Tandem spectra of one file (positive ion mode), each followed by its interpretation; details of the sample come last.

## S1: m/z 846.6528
strong (>30%): 115.1120 [C7H15O+] 117.0913 [C6H13O2+] 173.1541 [C10H21O2+]
medium (5-30%): 101.0964 [C6H13O+] 115.0755 [C6H11O2+] 175.1333 [C9H19O3+] 231.1959 [C13H27O3+]
weak (<5%): 81.0702 97.1013 99.0808 159.1383 233.1759 [C12H25O4+]
Result: Ion C43H92NO14+, likely [M+NH4]+ of C43H88O14; structure open. Likely class: Organooxygen compounds. Estimated probability 0.84. Retention 11.5 min.
Ranked candidates for C43H88O14 [M+NH4]+: CCCCOCC(C)OCC(C)OCC(C)OCC(C)OCC(C)OCC(C)OCC(C)OCC(C)OCC(C)OCC(C)OCC(C)OCC(C)OCC(C)O (in silico) 17%; CCCCOC(C)COC(C)COC(C)COC(C)COC(C)COC(C)COC(C)COC(C)COC(C)COC(C)COC(C)COC(C)COC(C)CO 9%; other 74%

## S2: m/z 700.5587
strong (>30%): 89.0600 [C4H9O2+] 113.1326 [C8H17+] 117.0913 [C6H13O2+]
medium (5-30%): 83.0858 [C6H11+] 95.0857 [C7H11+] 97.1014 [C7H13+] 99.0806 [C6H11O+] 101.0962 [C6H13O+] 111.1171 [C8H15+] 115.0757 [C6H11O2+] 171.1746 [C11H23O+] 175.1338 [C9H19O3+] 229.2170 [C14H29O2+] 620.4430
Result: Tentatively CCCCCCCCCCCCOCC(C)OCC(C)OCC(C)OCC(C)OCCOCCOCCOCCOCCOCCO or a related isomer (C36H74O11, [M+NH4]+). Likely class: Organooxygen compounds. Estimated probability 0.50. Retention 11.5 min.

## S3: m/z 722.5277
strong (>30%): 327.0787 [C18H16O4P+] 453.2196 [C27H34O4P+] 579.3604 [C36H52O4P+ (C9H21N lost)] 705.5019 [C45H70O4P+ (NH3 lost)]
medium (5-30%): 85.1014 [C6H13+]
weak (<5%): 95.0856
Result: Best ion formula, uncertain: C45H73NO4P+. Estimated probability 0.51. Retention 11.5 min.
Ranked candidates for C45H69O4P [M+NH4]+: tris(4-nonylphenyl) phosphate, CCCCCCCCCc1ccc(OP(=O)(Oc2ccc(CCCCCCCCC)cc2)Oc2ccc(CCCCCCCCC)cc2)cc1 20%; tris(2-nonylphenyl) phosphate, CCCCCCCCCc1ccccc1OP(=O)(Oc1ccccc1CCCCCCCCC)Oc1ccccc1CCCCCCCCC 5%; (3-nonylphenyl) bis(4-nonylphenyl) phosphate, CCCCCCCCCc1ccc(OP(=O)(Oc2ccc(CCCCCCCCC)cc2)Oc2cccc(CCCCCCCCC)c2)cc1 3%; CC(C)CCCCCCc1ccc(OP(=O)(Oc2ccc(CCCCCCC(C)C)cc2)Oc2ccc(CCCCCCC(C)C)cc2)cc1 (in silico) 3%; other 69%

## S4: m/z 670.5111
strong (>30%): 113.1327 [C8H17+] 117.0548 [C5H9O3+] 117.0912 [C6H13O2+]
medium (5-30%): 81.0702 [C6H9+] 83.0858 [C6H11+] 95.0858 [C7H11+] 97.1015 [C7H13+] 101.0963 [C6H13O+] 107.0859 [C8H11+] 109.1013 [C8H13+] 111.1170 [C8H15+] 171.1747 [C11H23O+] 229.2169 [C14H29O2+] 670.5023
Result: Ion C34H72NO11+, likely [M+NH4]+ of C34H68O11; structure open. Estimated probability 0.82. Retention 11.5 min.

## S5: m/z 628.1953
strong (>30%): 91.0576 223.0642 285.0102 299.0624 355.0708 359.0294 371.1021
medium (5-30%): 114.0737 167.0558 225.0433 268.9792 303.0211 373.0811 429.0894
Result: Likely siloxane background ion. Estimated probability 0.95. Retention 11.5 min.

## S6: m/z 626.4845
strong (>30%): 97.1015 [C7H13+] 113.1327 [C8H17+] 117.0913 [C6H13O2+] 131.0706 [C6H11O3+]
medium (5-30%): 83.0859 [C6H11+] 99.0806 [C6H11O+] 101.0964 [C6H13O+] 111.1171 [C8H15+] 115.0756 [C6H11O2+] 171.1748 [C11H23O+] 175.1335 [C9H19O3+] 229.2169 [C14H29O2+] 233.1751 [C12H25O4+] 626.4905 [C32H68NO10+ (precursor)]
Result: Ion C32H68NO10+, likely [M+NH4]+ of C32H64O10; structure open. Estimated probability 0.82. Retention 11.6 min.

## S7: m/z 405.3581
strong (>30%): 89.0600 133.0862 195.1232 [C8H19O5+]
medium (5-30%): 85.1015 [C6H13+] 107.0705 [C4H11O3+] 151.0968 [C6H15O4+] 177.1125
Result: Tentatively 2-[2-[2-(2-pentadecoxyethoxy)ethoxy]ethoxy]ethanol, CCCCCCCCCCCCCCCOCCOCCOCCOCCO or a related isomer (C23H48O5, [M+H]+). Likely class: Organooxygen compounds. Estimated probability 0.70. Retention 11.6 min.
Ranked candidates for C23H48O5 [M+H]+: 2-[2-[2-(2-pentadecoxyethoxy)ethoxy]ethoxy]ethanol, CCCCCCCCCCCCCCCOCCOCCOCCOCCO 70%; other 30%

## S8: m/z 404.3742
strong (>30%): 89.0600 151.0969 [C6H15O4+]
medium (5-30%): 85.1015 [C6H13+] 133.0862 363.2722
weak (<5%): 95.0857 107.0706 [C4H11O3+] 109.1015 [C8H13+] 121.1012 363.0780 372.2929
Result: Best ion formula, uncertain: C23H50NO4+. Another ion of the same compound would help confirm this. Estimated probability 0.78. Retention 11.6 min.

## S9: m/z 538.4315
strong (>30%): 81.0703 [C6H9+] 83.0858 [C6H11+] 85.1015 [C6H13+] 87.0443 [C4H7O2+] 89.0599 95.0857 [C7H11+] 97.1014 [C7H13+] 103.0756 [C5H11O2+] 113.1327 [C8H17+] 117.0913 [C6H13O2+] 133.0862 159.1021 [C8H15O3+]
medium (5-30%): 103.0391 [C4H7O3+] 109.1016 [C8H13+]
Result: Tentatively CCCCCCCCCCCCCCCOCCOCCOCCOCCOCCOCC(=O)OC or a related isomer (C28H56O8, [M+NH4]+). Likely class: Carboxylic acids and derivatives. This scan alone may not settle the call. Estimated probability 0.51. Retention 11.6 min.
Ranked candidates for C28H56O8 [M+NH4]+: CCCCCCCCCCCCCCCOCCOCCOCCOCCOCCOCC(=O)OC 35%; other 65%

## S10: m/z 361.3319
strong (>30%): 89.0600 151.0969 [C6H15O4+]
medium (5-30%): 85.1015 [C6H13+] 107.0705 [C4H11O3+] 133.0862
Result: [M+H]+ of C21H44O4; probably 2-[2-(2-pentadecoxyethoxy)ethoxy]ethanol, CCCCCCCCCCCCCCCOCCOCCOCCO or a near isomer. Likely class: Organooxygen compounds. Estimated probability 0.74. Retention 11.6 min.
Ranked candidates for C21H44O4 [M+H]+: 2-[2-(2-pentadecoxyethoxy)ethoxy]ethanol, CCCCCCCCCCCCCCCOCCOCCOCCO 74%; other 26%

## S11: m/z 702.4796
strong (>30%): 89.0599 107.0858 [C8H11+] 125.0964 [C8H13O+] 149.0964 [C10H13O+] 447.3113 461.3278
medium (5-30%): 81.0703 [C6H9+] 95.0857 [C7H11+] 97.0651 [C6H9O+] 109.1015 [C8H13+] 125.0599 [C7H9O2+] 133.0863 167.1070 [C10H15O2+] 631.4213 [C37H59O8+ (H9NO3 lost)]
Result: Tentatively CCC1(C2OC(C3OC(O)(CO)C(C)CC3C)CC2C)CCC(C2(C)CCC3(CC(OC)C(C)C(C(C)C(OC)C(C)C(=O)O)O3)O2)O1 or a related isomer (C37H64O11, [M+NH4]+). Likely class: Fatty Acyls. Estimated probability 0.52. Retention 11.6 min.

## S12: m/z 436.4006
strong (>30%): 85.1015 [C6H13+] 89.0599 133.0862 195.1232 [C8H19O5+] 419.3743 [C24H51O5+ (NH3 lost)]
medium (5-30%): 83.0857 [C6H11+] 95.0857 [C7H11+] 97.1014 [C7H13+] 99.1169 [C7H15+] 103.0756 [C5H11O2+] 107.0704 [C4H11O3+] 151.0969 [C6H15O4+] 177.1126 209.1390 [C9H21O5+]
Result: [M+NH4]+ of C24H50O5; probably 2-[2-[2-(2-hexadecoxyethoxy)ethoxy]ethoxy]ethanol, CCCCCCCCCCCCCCCCOCCOCCOCCOCCO or a near isomer. Likely class: Organooxygen compounds. Estimated probability 0.70. Retention 11.6 min.
Ranked candidates for C24H50O5 [M+NH4]+: 2-[2-[2-(2-hexadecoxyethoxy)ethoxy]ethoxy]ethanol, CCCCCCCCCCCCCCCCOCCOCCOCCOCCO 70%; other 30%

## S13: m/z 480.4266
strong (>30%): 85.1015 [C6H13+] 89.0599 133.0862 239.1494 [C10H23O6+]
medium (5-30%): 81.0702 [C6H9+] 83.0858 [C6H11+] 95.0856 [C7H11+] 97.1014 [C7H13+] 103.0756 [C5H11O2+] 109.1013 [C8H13+] 121.1012 [C9H13+] 177.1127 253.1649 [C11H25O6+] 463.4003 [C26H55O6+ (NH3 lost)]
Result: Tentatively 2-[2-[2-[2-(2-hexadecoxyethoxy)ethoxy]ethoxy]ethoxy]ethanol, CCCCCCCCCCCCCCCCOCCOCCOCCOCCOCCO or a related isomer (C26H54O6, [M+NH4]+). Likely class: Organooxygen compounds. Estimated probability 0.52. Retention 11.6 min.
Ranked candidates for C26H54O6 [M+NH4]+: 2-[2-[2-[2-(2-hexadecoxyethoxy)ethoxy]ethoxy]ethoxy]ethanol, CCCCCCCCCCCCCCCCOCCOCCOCCOCCOCCO 34%; other 66%

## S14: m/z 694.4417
strong (>30%): 89.0600 [C4H9O2+] 133.0862
medium (5-30%): 85.1015 [C6H13+] 87.0443 [C4H7O2+] 95.0859 [C7H11+] 177.1126 [C8H17O4+] 183.2112 [C13H27+] 311.2950 [C20H39O2+] 415.2536 [C18H39O10+] 597.4581 [C31H65O10+ (H3NO3S lost)] 614.4858
weak (<5%): 117.0909 [C6H13O2+] 221.1382 [C10H21O5+] 309.2791 [C20H37O2+]
Result: Tentatively CCCCCCCCCCCCCOCCOCCOCCOCCOCCOCCOCCOCCOCCOS(=O)(=O)O or a related isomer (C31H64O13S, [M+NH4]+). Estimated probability 0.50. Retention 11.6 min.
Ranked candidates for C31H64O13S [M+NH4]+: CCCCCCCCCCCCCOCCOCCOCCOCCOCCOCCOCCOCCOCCOS(=O)(=O)O 35%; other 65%

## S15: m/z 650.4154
strong (>30%): 89.0600 [C4H9O2+] 133.0862
medium (5-30%): 81.0703 [C6H9+] 85.1015 [C6H13+] 87.0443 [C4H7O2+] 95.0856 [C7H11+] 109.1012 [C8H13+] 177.1125 [C8H17O4+] 183.2105 [C13H27+] 371.2279 [C16H35O9+] 553.4326 [C29H61O9+ (H3NO3S lost)] 570.4584
weak (<5%): 107.0857 [C8H11+] 121.1016 [C9H13+]
Result: Tentatively CCCCCCCCCCCCCOCCOCCOCCOCCOCCOCCOCCOCCOS(=O)(=O)O or a related isomer (C29H60O12S, [M+NH4]+). Likely class: Organic sulfuric acids and derivatives. Estimated probability 0.51. Retention 11.6 min.
Ranked candidates for C29H60O12S [M+NH4]+: CCCCCCCCCCCCCOCCOCCOCCOCCOCCOCCOCCOCCOS(=O)(=O)O 40%; other 60%

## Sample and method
Source given for the study: environmental samples
Instrument: Q Exactive
Preparation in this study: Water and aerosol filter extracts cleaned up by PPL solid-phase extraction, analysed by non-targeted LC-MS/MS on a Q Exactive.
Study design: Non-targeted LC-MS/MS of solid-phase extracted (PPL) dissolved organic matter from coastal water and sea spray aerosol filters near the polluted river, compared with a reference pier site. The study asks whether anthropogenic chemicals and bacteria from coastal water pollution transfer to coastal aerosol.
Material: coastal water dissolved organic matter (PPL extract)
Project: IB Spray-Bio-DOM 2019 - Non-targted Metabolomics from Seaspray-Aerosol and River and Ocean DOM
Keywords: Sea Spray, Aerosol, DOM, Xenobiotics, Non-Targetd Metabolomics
